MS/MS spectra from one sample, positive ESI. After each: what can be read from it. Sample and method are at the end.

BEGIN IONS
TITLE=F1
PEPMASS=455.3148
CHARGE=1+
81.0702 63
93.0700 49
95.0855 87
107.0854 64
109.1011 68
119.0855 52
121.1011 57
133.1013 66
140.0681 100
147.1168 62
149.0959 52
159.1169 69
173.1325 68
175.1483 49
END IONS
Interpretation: The ion is C29H43O4+. Confidence 1.00. RT = 251 s.
Assigned peaks: 81.0702 C6H9+ | 93.0700 C7H9+ | 95.0855 C7H11+ | 107.0854 C8H11+ | 109.1011 C8H13+ | 119.0855 C9H11+ | 133.1013 C10H13+ | 147.1168 C11H15+ | 149.0959 C10H13O+ | 159.1169 C12H15+ | 173.1325 C13H17+ | 175.1483 C13H19+

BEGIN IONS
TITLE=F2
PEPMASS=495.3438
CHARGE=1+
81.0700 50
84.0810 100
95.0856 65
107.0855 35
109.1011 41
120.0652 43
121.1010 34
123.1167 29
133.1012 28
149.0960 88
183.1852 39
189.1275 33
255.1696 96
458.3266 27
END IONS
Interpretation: Ion formula probably C27H47N2O6+. A better scan would help confirm this. Confidence 0.81. RT = 265 s.
Assigned peaks: 81.0700 C6H9+ | 84.0810 C5H10N+ | 95.0856 C7H11+ | 107.0855 C8H11+ | 109.1011 C8H13+ | 120.0652 C4H10NO3+ | 123.1167 C9H15+ | 133.1012 C10H13+ | 149.0960 C10H13O+ | 183.1852 C11H23N2+ | 189.1275 C13H17O+ | 255.1696 C13H23N2O3+

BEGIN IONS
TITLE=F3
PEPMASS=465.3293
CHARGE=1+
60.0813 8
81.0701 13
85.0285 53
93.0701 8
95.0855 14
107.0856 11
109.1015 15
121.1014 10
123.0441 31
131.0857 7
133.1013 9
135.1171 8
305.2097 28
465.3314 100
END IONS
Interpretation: Low-mass fragments fit 135.1171 C10H15+, 133.1013 C10H13+, 131.0857 C10H11+, 109.1015 C8H13+, 107.0856 C8H11+, 95.0855 C7H11+, 93.0701 C7H9+, 85.0285 C4H5O2+, 81.0701 C6H9+, 60.0813 C3H10N+. Possible markers: 85.0285 (the acylcarnitine marker). No formula scored well. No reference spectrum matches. RT = 248 s

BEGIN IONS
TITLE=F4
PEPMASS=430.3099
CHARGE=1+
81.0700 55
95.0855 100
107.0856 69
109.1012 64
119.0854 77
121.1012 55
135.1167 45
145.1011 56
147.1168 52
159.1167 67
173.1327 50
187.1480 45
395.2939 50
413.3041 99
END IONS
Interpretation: Low-mass fragments fit 173.1327 C13H17+, 159.1167 C12H15+, 147.1168 C11H15+, 145.1011 C11H13+, 135.1167 C10H15+, 119.0854 C9H11+, 109.1012 C8H13+, 107.0856 C8H11+, 95.0855 C7H11+, 81.0700 C6H9+. No formula scored well. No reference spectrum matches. RT = 258 s

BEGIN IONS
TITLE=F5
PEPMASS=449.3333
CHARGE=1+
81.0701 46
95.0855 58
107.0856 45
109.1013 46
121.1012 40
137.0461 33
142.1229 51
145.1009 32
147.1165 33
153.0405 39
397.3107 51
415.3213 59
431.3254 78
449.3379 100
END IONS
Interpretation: Ion formula probably C26H45N2O4+. A better scan would help confirm this. Confidence 0.86. RT = 248 s.
Assigned peaks: 81.0701 C6H9+ | 95.0855 C7H11+ | 107.0856 C8H11+ | 109.1013 C8H13+ | 137.0461 C7H7NO2+• | 142.1229 C8H16NO+ | 145.1009 C11H13+ | 147.1165 C11H15+ | 431.3254 C26H43N2O3+ | 449.3379 C26H45N2O4+ precursor

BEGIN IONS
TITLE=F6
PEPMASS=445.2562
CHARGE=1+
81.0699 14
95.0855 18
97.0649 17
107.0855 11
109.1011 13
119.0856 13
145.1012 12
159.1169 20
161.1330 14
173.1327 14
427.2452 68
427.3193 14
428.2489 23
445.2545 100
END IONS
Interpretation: Ion formula probably C24H38NaO6+. Confidence 0.66. RT = 252 s.
Assigned peaks: 81.0699 C6H9+ | 95.0855 C7H11+ | 97.0649 C6H9O+ | 107.0855 C8H11+ | 109.1011 C8H13+ | 119.0856 C9H11+ | 145.1012 C11H13+ | 159.1169 C12H15+ | 161.1330 C12H17+ | 173.1327 C13H17+ | 427.2452 C24H36NaO5+ | 445.2545 C24H38NaO6+ precursor

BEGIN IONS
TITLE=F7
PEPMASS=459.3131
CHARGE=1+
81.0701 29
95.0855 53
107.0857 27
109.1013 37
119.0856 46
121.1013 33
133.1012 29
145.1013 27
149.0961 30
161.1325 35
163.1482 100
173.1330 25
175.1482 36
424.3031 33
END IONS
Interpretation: C28H43O5+; most likely C28H42O5 as [M+H]+. No structure assigned. Confidence 0.84. RT = 278 s.
Assigned peaks: 81.0701 C6H9+ | 95.0855 C7H11+ | 107.0857 C8H11+ | 109.1013 C8H13+ | 119.0856 C9H11+ | 133.1012 C10H13+ | 145.1013 C11H13+ | 149.0961 C10H13O+ | 161.1325 C12H17+ | 163.1482 C12H19+ | 173.1330 C13H17+ | 175.1482 C13H19+

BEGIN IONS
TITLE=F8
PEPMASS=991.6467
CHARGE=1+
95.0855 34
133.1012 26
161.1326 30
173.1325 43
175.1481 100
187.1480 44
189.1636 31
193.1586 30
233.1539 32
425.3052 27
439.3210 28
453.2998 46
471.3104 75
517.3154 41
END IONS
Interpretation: Low-mass fragments fit 173.1325 C13H17+, 161.1326 C12H17+, 133.1012 C10H13+, 95.0855 C7H11+. No formula scored well. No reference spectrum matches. RT = 261 s

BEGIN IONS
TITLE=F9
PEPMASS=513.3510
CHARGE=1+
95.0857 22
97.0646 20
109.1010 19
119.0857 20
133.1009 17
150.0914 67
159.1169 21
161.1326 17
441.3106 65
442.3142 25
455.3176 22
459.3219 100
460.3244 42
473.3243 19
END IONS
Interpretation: Precursor loses 3 H2O to 459.3219. Low-mass fragments fit 161.1326 C12H17+, 159.1169 C12H15+, 133.1009 C10H13+, 119.0857 C9H11+, 109.1010 C8H13+, 95.0857 C7H11+. Candidate ion formulas, none certain: C27H49N2O7+ (95% of fragment height). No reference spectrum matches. RT = 249 s

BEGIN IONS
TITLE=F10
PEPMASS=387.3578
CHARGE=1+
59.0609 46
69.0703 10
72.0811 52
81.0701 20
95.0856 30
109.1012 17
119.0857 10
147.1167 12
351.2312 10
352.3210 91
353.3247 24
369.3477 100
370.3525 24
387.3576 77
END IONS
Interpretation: C22H47N2O3+; most likely C22H46N2O3 as [M+H]+. No structure assigned. Confidence 0.77. RT = 274 s.
Assigned peaks: 59.0609 C2H7N2+ | 69.0703 C5H9+ | 72.0811 C4H10N+ | 81.0701 C6H9+ | 95.0856 C7H11+ | 109.1012 C8H13+ | 119.0857 C9H11+ | 147.1167 C11H15+ | 352.3210 C22H42NO2+ | 369.3477 C22H45N2O2+ | 387.3576 C22H47N2O3+ precursor

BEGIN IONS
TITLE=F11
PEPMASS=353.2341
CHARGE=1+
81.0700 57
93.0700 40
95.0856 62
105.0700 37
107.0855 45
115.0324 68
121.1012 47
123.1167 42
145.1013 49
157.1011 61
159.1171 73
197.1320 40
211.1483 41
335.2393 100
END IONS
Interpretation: Low-mass fragments fit 159.1171 C12H15+, 145.1013 C11H13+, 123.1167 C9H15+, 107.0855 C8H11+, 105.0700 C8H9+, 95.0856 C7H11+, 93.0700 C7H9+, 81.0700 C6H9+. No formula scored well. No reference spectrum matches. RT = 256 s

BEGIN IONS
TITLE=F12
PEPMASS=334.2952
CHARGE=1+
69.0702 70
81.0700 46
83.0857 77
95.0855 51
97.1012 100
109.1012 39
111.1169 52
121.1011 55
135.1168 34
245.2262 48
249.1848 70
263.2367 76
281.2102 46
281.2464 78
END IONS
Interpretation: [M+NH4]+ of C18H36O4; probably 9,10-Dihydroxystearic acid, CCCCCCCCC(O)C(O)CCCCCCCC(=O)O or a near isomer. Confidence 0.88. RT = 270 s.
Assigned peaks: 69.0702 C5H9+ | 81.0700 C6H9+ | 83.0857 C6H11+ | 95.0855 C7H11+ | 97.1012 C7H13+ | 109.1012 C8H13+ | 111.1169 C8H15+ | 135.1168 C10H15+ | 245.2262 C18H29+ | 263.2367 C18H31O+ | 281.2464 C18H33O2+
Structure candidates for C18H36O4 [M+NH4]+, most likely first: 0.47 9,10-Dihydroxystearic acid, CCCCCCCCC(O)C(O)CCCCCCCC(=O)O | 0.05 9,18-dihydroxyoctadecanoic acid, O=C(O)CCCCCCCC(O)CCCCCCCCCO | 0.04 10,11-dihydroxy stearic acid, CCCCCCCC(O)C(O)CCCCCCCCC(=O)O | 0.04 10,18-dihydroxyoctadecanoic acid, O=C(O)CCCCCCCCC(O)CCCCCCCCO | 0.03 8,10-dihydroxyoctadecanoic acid, CCCCCCCCC(O)CC(O)CCCCCCC(=O)O | 0.37 something else

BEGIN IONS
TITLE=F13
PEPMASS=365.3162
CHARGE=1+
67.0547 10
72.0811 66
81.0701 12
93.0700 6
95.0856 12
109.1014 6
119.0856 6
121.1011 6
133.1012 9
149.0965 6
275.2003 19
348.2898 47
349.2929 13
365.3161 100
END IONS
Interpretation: A weak lead: FA 18:3;O amide of putrescine, C22H40N2O2, [M+H]+. Confidence 0.54. RT = 271 s.
Assigned peaks: 67.0547 C5H7+ | 72.0811 C4H10N+ | 81.0701 C6H9+ | 93.0700 C7H9+ | 95.0856 C7H11+ | 109.1014 C8H13+ | 119.0856 C9H11+ | 133.1012 C10H13+ | 149.0965 C10H13O+ | 348.2898 C22H38NO2+ | 365.3161 C22H41N2O2+ precursor

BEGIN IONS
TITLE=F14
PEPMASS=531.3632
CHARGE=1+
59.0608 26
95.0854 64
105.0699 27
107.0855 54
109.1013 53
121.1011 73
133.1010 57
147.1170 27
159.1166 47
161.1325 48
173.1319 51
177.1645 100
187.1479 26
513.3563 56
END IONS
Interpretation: Candidate ion formulas, none certain: C27H51N2O8+ (100% of fragment height). If right, neutral C27H50N2O8, [M+H]+. Assuming C27H51N2O8+: fragments: 513.3563 C27H49N2O7+, 187.1479 C14H19+, 177.1645 C13H21+, 173.1319 C13H17+, 161.1325 C12H17+, 159.1166 C12H15+, 147.1170 C11H15+, 133.1010 C10H13+, 109.1013 C8H13+, 107.0855 C8H11+, 105.0699 C8H9+, 95.0854 C7H11+, 59.0608 C2H7N2+. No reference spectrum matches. RT = 276 s

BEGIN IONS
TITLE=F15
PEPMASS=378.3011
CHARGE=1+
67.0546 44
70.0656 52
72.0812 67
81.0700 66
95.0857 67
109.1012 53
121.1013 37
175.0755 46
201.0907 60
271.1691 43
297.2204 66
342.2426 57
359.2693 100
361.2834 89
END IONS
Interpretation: Ion formula probably C23H40NO3+. The call may need more than this one scan. Confidence 0.54. RT = 249 s.
Assigned peaks: 67.0546 C5H7+ | 70.0656 C4H8N+ | 72.0812 C4H10N+ | 81.0700 C6H9+ | 95.0857 C7H11+ | 109.1012 C8H13+ | 175.0755 C11H11O2+ | 201.0907 C13H13O2+ | 297.2204 C21H29O+

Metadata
Species: Mus musculus
Instrument: Q Exactive
Preparation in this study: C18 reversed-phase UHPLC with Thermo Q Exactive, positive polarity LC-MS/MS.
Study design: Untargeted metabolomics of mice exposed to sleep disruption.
Treatment: sleep disruption (group not specified)
Method: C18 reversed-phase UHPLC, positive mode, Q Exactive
Strain: C57BL/6N
Dataset: ONR MouseStudy
Tags: Sleep disruption
